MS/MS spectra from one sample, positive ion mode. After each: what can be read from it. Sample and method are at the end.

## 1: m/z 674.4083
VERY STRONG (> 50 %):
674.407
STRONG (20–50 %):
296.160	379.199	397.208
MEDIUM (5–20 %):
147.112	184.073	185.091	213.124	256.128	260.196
Low-mass fragments fit 147.112 C6H15N2O2+. RT 3.8 min.

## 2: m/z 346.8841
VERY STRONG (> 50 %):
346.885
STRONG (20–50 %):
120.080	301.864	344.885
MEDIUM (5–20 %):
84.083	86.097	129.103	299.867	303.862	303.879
Losses from the precursor: HNCO to 303.879. Low-mass fragments fit 129.103 C6H13N2O+, 120.080 C8H10N+, 86.097 C5H12N+. Often a marker: 120.080 (phenylalanine immonium), 86.097 (leucine or isoleucine immonium); isomers are possible. RT 3.8 min.

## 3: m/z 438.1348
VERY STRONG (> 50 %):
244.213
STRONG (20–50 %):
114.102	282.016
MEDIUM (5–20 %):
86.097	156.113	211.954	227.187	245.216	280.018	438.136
Low-mass fragments fit 156.113 C7H14N3O+, 114.102 C5H12N3+, 86.097 C5H12N+. RT 3.8 min.

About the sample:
Source: Asparagopsis armata
Instrument: maXis
Preparation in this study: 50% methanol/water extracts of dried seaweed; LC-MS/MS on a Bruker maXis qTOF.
Study design: Untargeted LC-MS/MS profiling of extracts from different seaweed species collected in Hawaii. The design compares species; there are no interventions.
Material: seaweed thallus
Extract: 50% methanol/water
Title: Macroalgae samples from Kona, HI
